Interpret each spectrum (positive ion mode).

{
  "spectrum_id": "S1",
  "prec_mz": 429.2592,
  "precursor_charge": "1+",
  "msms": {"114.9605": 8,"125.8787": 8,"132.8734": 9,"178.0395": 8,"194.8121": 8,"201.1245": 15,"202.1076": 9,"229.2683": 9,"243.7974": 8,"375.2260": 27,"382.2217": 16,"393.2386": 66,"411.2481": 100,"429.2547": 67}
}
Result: C21H37N2O7+; most likely C21H36N2O7 as [M+H]+. No structure assigned. Eluted at 3.6 min.
Annotated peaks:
- 375.2260 C21H31N2O4+ (3 H2O lost)
- 382.2217 C20H32NO6+ (CH5NO lost)
- 411.2481 C21H35N2O6+ (H2O lost)
- 429.2547 C21H37N2O7+ precursor

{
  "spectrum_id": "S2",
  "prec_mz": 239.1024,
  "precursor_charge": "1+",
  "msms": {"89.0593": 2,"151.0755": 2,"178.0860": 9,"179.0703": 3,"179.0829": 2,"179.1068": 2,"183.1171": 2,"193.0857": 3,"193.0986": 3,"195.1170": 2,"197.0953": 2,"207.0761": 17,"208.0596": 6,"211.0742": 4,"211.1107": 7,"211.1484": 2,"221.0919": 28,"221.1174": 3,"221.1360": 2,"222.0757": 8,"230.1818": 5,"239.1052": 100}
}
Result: Tentative formulas, best first: C11H15N2O4+ (score 0.92, explains 37%). The first would be C11H14N2O4 as [M+H]+. If C11H15N2O4+: main product ions: 222.0757 C11H12NO4+, 221.0919 C11H13N2O3+, 208.0596 C10H10NO4+, 207.0761 C10H11N2O3+, 179.0703 C10H11O3+, 178.0860 C10H12NO2+, 151.0755 C9H11O2+, 89.0593 C4H9O2+. Mass differences fit NH3 to 222.0757, H2O to 221.0919, CH5N to 208.0596, CH4O to 207.0761. Eluted at 3.7 min.

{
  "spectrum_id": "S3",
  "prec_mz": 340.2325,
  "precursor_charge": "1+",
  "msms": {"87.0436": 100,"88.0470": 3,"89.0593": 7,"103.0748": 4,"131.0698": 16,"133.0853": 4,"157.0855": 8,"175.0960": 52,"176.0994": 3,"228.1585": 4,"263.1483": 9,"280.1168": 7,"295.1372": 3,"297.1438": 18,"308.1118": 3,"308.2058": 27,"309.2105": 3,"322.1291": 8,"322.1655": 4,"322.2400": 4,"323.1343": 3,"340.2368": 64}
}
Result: Tentative formulas, best first: C15H34NO7+ (score 0.31, explains 65%). Mass differences fit CH4O to 308.2058. Low-mass fragments fit 131.0698 C6H11O3+, 89.0593 C4H9O2+, 87.0436 C4H7O2+. Eluted at 3.6 min.

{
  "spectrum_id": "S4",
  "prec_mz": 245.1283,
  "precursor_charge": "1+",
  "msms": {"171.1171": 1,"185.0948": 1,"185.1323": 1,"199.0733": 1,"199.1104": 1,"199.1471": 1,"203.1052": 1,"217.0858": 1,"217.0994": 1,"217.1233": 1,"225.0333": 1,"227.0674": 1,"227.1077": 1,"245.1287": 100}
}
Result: Tentative composition C14H17N2O2+. This scan alone may not settle the call. Eluted at 3.8 min.

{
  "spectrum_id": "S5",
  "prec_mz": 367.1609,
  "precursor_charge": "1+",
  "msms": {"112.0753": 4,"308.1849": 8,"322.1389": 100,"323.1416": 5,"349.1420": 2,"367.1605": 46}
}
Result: Tentative composition C16H23N4O6+. This scan alone may not settle the call. Eluted at 3.7 min.
Annotated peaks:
- 112.0753 C6H10NO+
- 322.1389 C15H20N3O5+ (CH3NO lost)
- 367.1605 C16H23N4O6+ precursor

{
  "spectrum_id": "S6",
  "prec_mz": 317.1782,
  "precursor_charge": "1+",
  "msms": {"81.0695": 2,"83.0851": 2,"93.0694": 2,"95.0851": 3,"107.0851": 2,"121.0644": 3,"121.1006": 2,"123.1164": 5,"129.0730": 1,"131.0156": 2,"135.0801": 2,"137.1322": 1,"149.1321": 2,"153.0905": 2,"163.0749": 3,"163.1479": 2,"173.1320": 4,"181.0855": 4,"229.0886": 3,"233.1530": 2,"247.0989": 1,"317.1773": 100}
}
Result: Tentative composition C16H29O4S+. Another ion of the same compound would help confirm this. Eluted at 3.8 min.
Annotated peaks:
- 81.0695 C6H9+
- 83.0851 C6H11+
- 93.0694 C7H9+
- 95.0851 C7H11+
- 107.0851 C8H11+
- 121.0644 C8H9O+
- 121.1006 C9H13+
- 123.1164 C9H15+
- 129.0730 C7H13S+
- 131.0156 C5H7O2S+
- 135.0801 C9H11O+
- 137.1322 C10H17+
- 149.1321 C11H17+
- 153.0905 C9H13O2+
- 163.0749 C10H11O2+
- 163.1479 C12H19+
- 173.1320 C13H17+
- 181.0855 C10H13O3+
- 229.0886 C11H17O3S+ (C5H12O lost)
- 233.1530 C15H21O2+ (CH8O2S lost)
- 247.0989 C11H19O4S+ (C5H10 lost)
- 317.1773 C16H29O4S+ precursor

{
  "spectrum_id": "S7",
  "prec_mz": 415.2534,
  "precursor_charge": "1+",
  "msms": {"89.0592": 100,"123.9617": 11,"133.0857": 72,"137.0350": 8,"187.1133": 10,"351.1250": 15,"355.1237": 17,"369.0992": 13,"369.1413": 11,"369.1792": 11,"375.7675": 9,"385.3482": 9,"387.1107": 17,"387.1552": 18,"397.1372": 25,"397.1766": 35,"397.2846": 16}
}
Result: [M+H]+ of C18H38O10; best candidate, uncertain: Nonaethylene glycol, OCCOCCOCCOCCOCCOCCOCCOCCOCCO. Eluted at 3.5 min.

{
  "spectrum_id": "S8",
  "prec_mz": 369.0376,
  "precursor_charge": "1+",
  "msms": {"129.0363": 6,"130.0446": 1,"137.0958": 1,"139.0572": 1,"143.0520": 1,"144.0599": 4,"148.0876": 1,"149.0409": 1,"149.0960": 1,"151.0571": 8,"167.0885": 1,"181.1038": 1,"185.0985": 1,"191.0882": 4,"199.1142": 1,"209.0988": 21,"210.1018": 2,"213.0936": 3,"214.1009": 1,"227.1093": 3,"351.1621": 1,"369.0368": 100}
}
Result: Tentative formulas, best first: C16H18O4PS2+ (score 0.71, explains 83%). The first would be C16H17O4PS2 as [M+H]+. If C16H18O4PS2+: fragments: 191.0882 C12H15S+, 151.0571 C9H11S+, 143.0520 C7H11OS+, 129.0363 C6H9OS+. Eluted at 3.8 min.

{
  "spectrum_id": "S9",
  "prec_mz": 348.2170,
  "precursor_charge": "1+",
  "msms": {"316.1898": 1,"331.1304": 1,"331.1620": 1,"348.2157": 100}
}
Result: Ion formula C20H30NO4+; adduct and structure open. This scan alone may not settle the call. Eluted at 3.5 min.

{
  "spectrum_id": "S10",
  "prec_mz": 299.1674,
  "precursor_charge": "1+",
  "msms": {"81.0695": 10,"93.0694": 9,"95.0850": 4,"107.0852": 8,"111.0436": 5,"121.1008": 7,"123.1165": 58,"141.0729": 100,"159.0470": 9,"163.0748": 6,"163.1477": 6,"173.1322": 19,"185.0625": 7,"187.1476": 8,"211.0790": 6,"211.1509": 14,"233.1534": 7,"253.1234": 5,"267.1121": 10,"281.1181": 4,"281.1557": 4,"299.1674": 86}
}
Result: Tentative composition C16H27O3S+. This scan alone may not settle the call. Eluted at 3.7 min.
Annotated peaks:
- 81.0695 C6H9+
- 93.0694 C7H9+
- 107.0852 C8H11+
- 111.0436 C6H7O2+
- 121.1008 C9H13+
- 123.1165 C9H15+
- 141.0729 C8H13S+
- 159.0470 C7H11O2S+
- 163.0748 C10H11O2+
- 163.1477 C12H19+
- 173.1322 C13H17+
- 185.0625 C9H13O2S+
- 187.1476 C14H19+
- 211.1509 C13H23S+ (C3H4O3 lost)
- 233.1534 C15H21O2+ (CH6OS lost)
- 281.1557 C16H25O2S+ (H2O lost)
- 299.1674 C16H27O3S+ precursor

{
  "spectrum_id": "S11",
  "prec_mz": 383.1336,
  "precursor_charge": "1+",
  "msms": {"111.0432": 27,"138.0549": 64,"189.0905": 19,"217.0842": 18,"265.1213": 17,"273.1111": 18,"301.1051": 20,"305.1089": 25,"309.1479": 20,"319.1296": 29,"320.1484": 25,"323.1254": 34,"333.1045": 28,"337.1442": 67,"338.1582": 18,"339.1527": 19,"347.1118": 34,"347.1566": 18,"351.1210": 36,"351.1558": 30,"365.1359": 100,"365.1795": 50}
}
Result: Probably not a sample metabolite as such: calcium adduct ion, CaC13H26N3O6Na+. Eluted at 3.6 min.

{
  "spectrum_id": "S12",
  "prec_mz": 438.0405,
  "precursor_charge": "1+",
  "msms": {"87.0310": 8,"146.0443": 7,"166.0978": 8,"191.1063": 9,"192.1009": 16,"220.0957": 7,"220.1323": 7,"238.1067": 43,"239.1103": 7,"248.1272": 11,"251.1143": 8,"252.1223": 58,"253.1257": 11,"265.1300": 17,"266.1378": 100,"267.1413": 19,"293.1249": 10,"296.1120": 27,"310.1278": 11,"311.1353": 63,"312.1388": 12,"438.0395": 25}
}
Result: Low-mass fragments fit 146.0443 C5H8NO4+. Eluted at 3.7 min.

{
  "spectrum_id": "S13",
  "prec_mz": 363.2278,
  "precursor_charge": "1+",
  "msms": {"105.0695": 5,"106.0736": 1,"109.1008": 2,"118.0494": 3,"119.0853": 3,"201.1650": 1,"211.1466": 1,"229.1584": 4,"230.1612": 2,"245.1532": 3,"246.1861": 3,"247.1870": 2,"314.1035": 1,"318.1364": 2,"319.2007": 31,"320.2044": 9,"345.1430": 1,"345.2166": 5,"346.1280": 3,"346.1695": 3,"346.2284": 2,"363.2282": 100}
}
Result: Tentative composition C20H31N2O4+. Eluted at 3.6 min.
Annotated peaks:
- 105.0695 C8H9+
- 109.1008 C8H13+
- 118.0494 C4H8NO3+
- 119.0853 C9H11+
- 211.1466 C16H19+
- 229.1584 C16H21O+
- 245.1532 C16H21O2+
- 319.2007 C18H27N2O3+ (C2H4O lost)
- 345.2166 C20H29N2O3+ (H2O lost)
- 363.2282 C20H31N2O4+ precursor

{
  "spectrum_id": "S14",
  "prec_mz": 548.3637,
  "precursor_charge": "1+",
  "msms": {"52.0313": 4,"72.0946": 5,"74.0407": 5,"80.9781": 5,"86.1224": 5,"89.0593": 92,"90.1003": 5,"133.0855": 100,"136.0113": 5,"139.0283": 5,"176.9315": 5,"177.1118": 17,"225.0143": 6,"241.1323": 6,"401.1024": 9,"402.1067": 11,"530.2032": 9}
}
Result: C24H54NO12+; most likely C24H50O12 as [M+NH4]+. No structure assigned. Class: Organooxygen compounds. This scan alone may not settle the call. Eluted at 3.9 min.
Annotated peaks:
- 89.0593 C4H9O2+
- 133.0855 C6H13O3+
- 177.1118 C8H17O4+
Ranked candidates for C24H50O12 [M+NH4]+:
- CCOCCOCCOCCOCCOCCOCCOCCOCCOCCOCCOCCO (in silico) (0.07)
- OCCOCCOCCOCCOCCCCOCCOCCOCCOCCOCCOCCO (in silico) (0.03)
- none of these (0.90)

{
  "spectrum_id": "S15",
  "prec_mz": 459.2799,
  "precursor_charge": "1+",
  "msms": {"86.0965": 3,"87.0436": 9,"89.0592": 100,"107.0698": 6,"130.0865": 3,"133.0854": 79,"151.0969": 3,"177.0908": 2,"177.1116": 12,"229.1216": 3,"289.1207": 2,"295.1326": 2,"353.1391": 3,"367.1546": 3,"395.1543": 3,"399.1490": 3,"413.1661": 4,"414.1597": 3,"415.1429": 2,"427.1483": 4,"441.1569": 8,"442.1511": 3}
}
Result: [M+H]+ of C20H42O11; best candidate, uncertain: decaethylene glycol, OCCOCCOCCOCCOCCOCCOCCOCCOCCOCCO. Eluted at 3.7 min.
Annotated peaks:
- 87.0436 C4H7O2+
- 89.0592 C4H9O2+
- 107.0698 C4H11O3+
- 133.0854 C6H13O3+
- 177.1116 C8H17O4+
Ranked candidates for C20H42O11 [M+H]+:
- decaethylene glycol, OCCOCCOCCOCCOCCOCCOCCOCCOCCOCCO (0.69)
- none of these (0.31)

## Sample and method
Source given for the study: environmental samples
Acquired on: LTQ Orbitrap Elite
Material: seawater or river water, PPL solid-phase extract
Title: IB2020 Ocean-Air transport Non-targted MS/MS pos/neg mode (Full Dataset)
